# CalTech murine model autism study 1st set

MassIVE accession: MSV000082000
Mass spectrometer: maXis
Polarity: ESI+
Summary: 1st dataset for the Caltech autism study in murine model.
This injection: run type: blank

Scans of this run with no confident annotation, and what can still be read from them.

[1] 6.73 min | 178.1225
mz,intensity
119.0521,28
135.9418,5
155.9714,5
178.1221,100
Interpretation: Tentative composition C11H16NO+.

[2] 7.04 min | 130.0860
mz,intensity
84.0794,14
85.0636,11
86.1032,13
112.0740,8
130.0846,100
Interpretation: C6H12NO2+; most likely C6H11NO2 as [M+H]+. No structure assigned.
Structure candidates for C6H11NO2 [M+H]+, most likely first: 5-hydroxy-3,3-dimethylpyrrolidin-2-one, CC1(C)CC(O)NC1=O 0.18; Nipecotic acid, O=C(O)C1CCCNC1 0.15; 3-hydroxy-4-methylpiperidin-2-one, CC1CCNC(=O)C1O 0.15; other 0.52
Peak assignments: m/z 84.0794 C5H10N+ loss of CH2O2; m/z 85.0636 C5H9O+ loss of CH3NO; m/z 130.0846 C6H12NO2+ (precursor)

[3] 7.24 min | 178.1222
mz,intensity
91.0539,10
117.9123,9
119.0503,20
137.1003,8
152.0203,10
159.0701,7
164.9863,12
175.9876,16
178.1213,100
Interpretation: Composition C11H16NO+; not identified further.

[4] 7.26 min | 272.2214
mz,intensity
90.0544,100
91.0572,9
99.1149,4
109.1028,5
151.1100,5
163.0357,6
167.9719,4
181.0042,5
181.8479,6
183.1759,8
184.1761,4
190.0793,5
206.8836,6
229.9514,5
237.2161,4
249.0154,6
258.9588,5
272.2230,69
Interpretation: C15H30NO3+; most likely C15H29NO3 as [M+H]+. No structure assigned. A better scan would help confirm this.
Peak assignments: m/z 90.0544 C3H8NO2+; m/z 272.2230 C15H30NO3+ (precursor)

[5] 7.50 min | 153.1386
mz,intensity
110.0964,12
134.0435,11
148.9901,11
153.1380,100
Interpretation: Composition C9H17N2+; not identified further.

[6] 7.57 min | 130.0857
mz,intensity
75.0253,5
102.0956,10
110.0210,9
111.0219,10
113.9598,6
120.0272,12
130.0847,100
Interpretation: Tentative composition C6H12NO2+.

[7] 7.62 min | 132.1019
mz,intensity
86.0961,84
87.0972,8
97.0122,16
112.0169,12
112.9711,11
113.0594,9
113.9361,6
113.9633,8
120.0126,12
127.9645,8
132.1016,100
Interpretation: C6H14NO2+; most likely C6H13NO2 as [M+H]+. No structure assigned. Likely class: Carboxylic acids and derivatives. A better scan would help confirm this.
Structure candidates for C6H13NO2 [M+H]+, most likely first: Leucine, CC(C)CC(N)C(=O)O 0.47; Isoleucine, CCC(C)C(N)C(=O)O 0.06; other 0.47
Peak assignments: m/z 86.0961 C5H12N+ loss of CH2O2; m/z 132.1016 C6H14NO2+ (precursor)

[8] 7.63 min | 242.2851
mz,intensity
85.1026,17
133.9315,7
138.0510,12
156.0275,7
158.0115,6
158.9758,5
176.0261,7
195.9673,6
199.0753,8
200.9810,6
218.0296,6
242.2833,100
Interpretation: Tentative composition C16H36N+.

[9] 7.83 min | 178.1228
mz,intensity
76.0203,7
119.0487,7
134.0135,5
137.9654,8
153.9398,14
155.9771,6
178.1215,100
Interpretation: Tentative composition C11H16NO+. A better scan would help confirm this.

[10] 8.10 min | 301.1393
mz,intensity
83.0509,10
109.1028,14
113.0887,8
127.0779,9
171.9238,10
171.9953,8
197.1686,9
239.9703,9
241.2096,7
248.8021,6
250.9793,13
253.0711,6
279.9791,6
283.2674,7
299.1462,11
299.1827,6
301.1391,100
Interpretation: Tentative composition C16H22NaO4+. Another ion of the same compound would help confirm this.

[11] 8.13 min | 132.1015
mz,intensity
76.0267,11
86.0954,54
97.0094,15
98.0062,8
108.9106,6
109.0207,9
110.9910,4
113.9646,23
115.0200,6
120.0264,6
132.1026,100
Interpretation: Composition C6H14NO2+; not identified further. A better scan would help confirm this.

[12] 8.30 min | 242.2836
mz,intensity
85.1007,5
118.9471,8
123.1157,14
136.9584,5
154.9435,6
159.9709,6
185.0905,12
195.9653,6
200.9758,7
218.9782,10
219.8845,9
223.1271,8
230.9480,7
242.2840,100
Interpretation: Composition C16H36N+; not identified further.

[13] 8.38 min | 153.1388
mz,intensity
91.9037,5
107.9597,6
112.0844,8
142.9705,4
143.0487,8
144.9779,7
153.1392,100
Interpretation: Tentative composition C9H17N2+. A better scan would help confirm this.

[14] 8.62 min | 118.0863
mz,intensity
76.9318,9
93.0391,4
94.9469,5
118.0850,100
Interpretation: Tentative composition C5H12NO2+.

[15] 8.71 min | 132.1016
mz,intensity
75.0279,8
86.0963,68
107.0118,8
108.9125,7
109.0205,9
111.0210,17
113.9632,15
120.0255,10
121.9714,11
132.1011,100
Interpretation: Composition C6H14NO2+; not identified further. A better scan would help confirm this.
